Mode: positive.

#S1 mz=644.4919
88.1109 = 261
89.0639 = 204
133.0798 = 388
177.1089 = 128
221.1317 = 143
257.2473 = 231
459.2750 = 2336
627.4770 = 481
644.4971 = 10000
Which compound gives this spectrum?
The ion is C32H70NO11+. This scan alone may not settle the call. tR 1.6 min.

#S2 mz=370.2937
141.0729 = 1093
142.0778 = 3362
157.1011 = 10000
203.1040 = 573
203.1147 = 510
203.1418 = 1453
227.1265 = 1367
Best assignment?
Tentative composition C21H40NO4+. tR 1.6 min.
Possible structures for C21H36O4 [M+NH4]+ (probability): 2-[2-[2-(4-nonylphenoxy)ethoxy]ethoxy]ethanol, CCCCCCCCCc1ccc(OCCOCCOCCO)cc1: 21%; CCCCCCC(C)(C)c1ccc(OCCOCCOCCO)cc1: 4%; not listed: 75%
Peak assignments: 142.0778 = C11H10+•; 157.1011 = C12H13+; 203.1418 = C14H19O+ (C7H21NO3 lost); 227.1265 = C12H19O4+ (C9H21N lost)

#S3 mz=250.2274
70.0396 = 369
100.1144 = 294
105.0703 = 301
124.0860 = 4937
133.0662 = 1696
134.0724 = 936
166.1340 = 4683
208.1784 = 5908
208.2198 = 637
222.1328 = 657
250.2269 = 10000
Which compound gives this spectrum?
C15H28N3+; most likely C15H27N3 as [M+H]+. No structure assigned. tR 1.3 min.

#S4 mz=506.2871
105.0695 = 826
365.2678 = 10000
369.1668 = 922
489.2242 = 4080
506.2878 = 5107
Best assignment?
Tentative composition C24H45NO8P+. tR 1.4 min.
Peak assignments: 105.0695 = C8H9+; 365.2678 = C22H37O4+ (C2H8NO4P lost); 369.1668 = C15H30O8P+ (C9H15N lost); 506.2878 = C24H45NO8P+ precursor

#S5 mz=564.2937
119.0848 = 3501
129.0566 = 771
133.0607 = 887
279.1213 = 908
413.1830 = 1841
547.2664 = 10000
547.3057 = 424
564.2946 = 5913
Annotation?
Tentative composition C33H42NO7+. tR 1.4 min.
Peak assignments: 119.0848 = C9H11+; 279.1213 = C15H19O5+; 413.1830 = C23H27NO6+•; 547.2664 = C33H39O7+ (NH3 lost); 564.2946 = C33H42NO7+ precursor

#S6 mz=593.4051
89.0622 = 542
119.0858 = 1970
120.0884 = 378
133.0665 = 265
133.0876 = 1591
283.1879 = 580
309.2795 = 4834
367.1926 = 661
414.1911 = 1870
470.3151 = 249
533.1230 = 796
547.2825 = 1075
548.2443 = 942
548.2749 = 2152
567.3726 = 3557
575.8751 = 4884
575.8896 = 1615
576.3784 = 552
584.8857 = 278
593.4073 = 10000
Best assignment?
Mass differences fit NH3 to 576.3784. By mass alone: 119.0858 C9H11+. tR 1.4 min.

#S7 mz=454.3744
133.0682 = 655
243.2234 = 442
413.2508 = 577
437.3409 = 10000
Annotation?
Tentative composition C23H52NO7+. This scan alone may not settle the call. tR 1.4 min.

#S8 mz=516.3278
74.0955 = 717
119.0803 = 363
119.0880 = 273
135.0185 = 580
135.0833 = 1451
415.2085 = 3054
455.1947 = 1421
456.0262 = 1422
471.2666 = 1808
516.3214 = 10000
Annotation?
By mass alone: 119.0803 C4H11N2O2+, 74.0955 C4H12N+. tR 1.3 min.

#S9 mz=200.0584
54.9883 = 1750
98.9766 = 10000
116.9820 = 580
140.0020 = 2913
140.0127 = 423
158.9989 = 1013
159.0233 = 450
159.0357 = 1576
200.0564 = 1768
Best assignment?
Likely calcium adduct ion: CaC7H14NO3+. tR 1.5 min.

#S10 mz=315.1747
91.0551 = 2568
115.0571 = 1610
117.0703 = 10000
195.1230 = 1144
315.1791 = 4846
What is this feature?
Tentative composition C23H23O+. tR 1.5 min.
Peak assignments: 91.0551 = C7H7+; 117.0703 = C9H9+ (C14H14O lost)

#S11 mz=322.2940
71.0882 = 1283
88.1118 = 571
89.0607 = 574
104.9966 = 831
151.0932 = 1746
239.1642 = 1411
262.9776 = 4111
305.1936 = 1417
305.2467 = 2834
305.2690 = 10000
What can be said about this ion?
Tentatively 2-[2-(2-undecoxyethoxy)ethoxy]ethanol, CCCCCCCCCCCOCCOCCOCCO or a related isomer (C17H36O4, [M+NH4]+). tR 1.5 min.

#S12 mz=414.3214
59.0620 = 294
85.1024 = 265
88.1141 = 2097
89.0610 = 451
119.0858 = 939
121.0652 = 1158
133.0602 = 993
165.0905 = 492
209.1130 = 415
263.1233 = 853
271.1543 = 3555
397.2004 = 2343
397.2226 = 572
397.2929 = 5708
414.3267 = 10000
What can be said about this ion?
By mass alone: 119.0858 C9H11+, 89.0610 C4H9O2+. tR 1.5 min.

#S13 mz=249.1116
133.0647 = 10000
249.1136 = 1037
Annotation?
Tentative composition C14H17O4+. This scan alone may not settle the call. tR 1.3 min.
Peak assignments: 133.0647 = C9H9O+ (C5H8O3 lost); 249.1136 = C14H17O4+ precursor

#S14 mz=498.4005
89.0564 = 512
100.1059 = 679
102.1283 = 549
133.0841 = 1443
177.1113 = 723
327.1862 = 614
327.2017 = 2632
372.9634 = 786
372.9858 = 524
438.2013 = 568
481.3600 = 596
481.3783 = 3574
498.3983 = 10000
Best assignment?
Mass differences fit NH3 to 481.3783. By mass alone: 102.1283 C6H16N+. tR 1.3 min.

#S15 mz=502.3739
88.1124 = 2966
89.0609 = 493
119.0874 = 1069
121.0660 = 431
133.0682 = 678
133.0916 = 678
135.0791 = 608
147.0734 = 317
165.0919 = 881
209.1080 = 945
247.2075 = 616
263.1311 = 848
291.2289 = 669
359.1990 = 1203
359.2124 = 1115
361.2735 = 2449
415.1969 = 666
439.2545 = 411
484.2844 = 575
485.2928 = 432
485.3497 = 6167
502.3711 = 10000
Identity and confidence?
Tentative composition C27H52NO7+. This scan alone may not settle the call. tR 1.4 min.

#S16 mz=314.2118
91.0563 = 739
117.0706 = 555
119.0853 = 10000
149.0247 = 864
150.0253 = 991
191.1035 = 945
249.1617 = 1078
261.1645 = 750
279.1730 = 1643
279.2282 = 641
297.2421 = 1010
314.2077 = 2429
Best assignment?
By mass alone: 119.0853 C9H11+, 117.0706 C9H9+. Ranked ion formulas (unconfirmed): C20H28NO2+ (37% of fragment height). tR 1.3 min.

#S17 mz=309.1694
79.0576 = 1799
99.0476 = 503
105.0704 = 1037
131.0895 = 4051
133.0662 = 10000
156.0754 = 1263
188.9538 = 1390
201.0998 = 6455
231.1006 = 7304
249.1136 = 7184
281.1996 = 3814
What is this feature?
Tentative composition C17H25O5+. This scan alone may not settle the call. tR 1.2 min.

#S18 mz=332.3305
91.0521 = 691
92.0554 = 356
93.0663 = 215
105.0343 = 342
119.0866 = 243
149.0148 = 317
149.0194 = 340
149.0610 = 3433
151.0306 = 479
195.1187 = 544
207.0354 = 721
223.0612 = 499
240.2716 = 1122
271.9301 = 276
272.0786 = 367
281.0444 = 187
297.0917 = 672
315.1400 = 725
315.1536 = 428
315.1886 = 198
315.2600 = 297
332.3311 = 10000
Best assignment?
Tentative composition C23H42N+. tR 1.3 min.

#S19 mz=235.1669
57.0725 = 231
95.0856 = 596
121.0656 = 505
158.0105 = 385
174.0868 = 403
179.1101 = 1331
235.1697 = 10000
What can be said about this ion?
C15H23O2+; most likely C15H22O2 as [M+H]+. No structure assigned. tR 1.6 min.

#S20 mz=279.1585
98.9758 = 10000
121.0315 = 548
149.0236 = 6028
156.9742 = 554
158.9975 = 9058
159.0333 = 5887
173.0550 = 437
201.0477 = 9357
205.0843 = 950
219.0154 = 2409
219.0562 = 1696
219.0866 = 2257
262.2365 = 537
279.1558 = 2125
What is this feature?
Likely calcium adduct ion: CaC10H27N2O4+. tR 1.5 min.

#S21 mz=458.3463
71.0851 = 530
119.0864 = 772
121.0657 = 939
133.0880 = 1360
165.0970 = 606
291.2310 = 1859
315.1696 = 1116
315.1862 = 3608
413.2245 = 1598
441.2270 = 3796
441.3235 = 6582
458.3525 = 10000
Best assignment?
Mass differences fit NH3 to 441.3235. By mass alone: 121.0657 C8H9O+, 119.0864 C9H11+, 71.0851 C5H11+. tR 1.4 min.

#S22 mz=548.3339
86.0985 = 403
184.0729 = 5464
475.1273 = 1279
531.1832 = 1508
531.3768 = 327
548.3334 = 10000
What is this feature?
Tentative composition C27H51NO8P+. This scan alone may not settle the call. tR 1.3 min.
Peak assignments: 184.0729 = C5H15NO4P+; 548.3334 = C27H51NO8P+ precursor

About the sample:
Organism: Homo sapiens
Method: positive ion mode
Treatment: vehicle control (untreated)
Material: white adipose tissue
Project: Metabolomics Workbench ST000675 - GNPS - Effects of rosiglitazone treatment on lipid composition
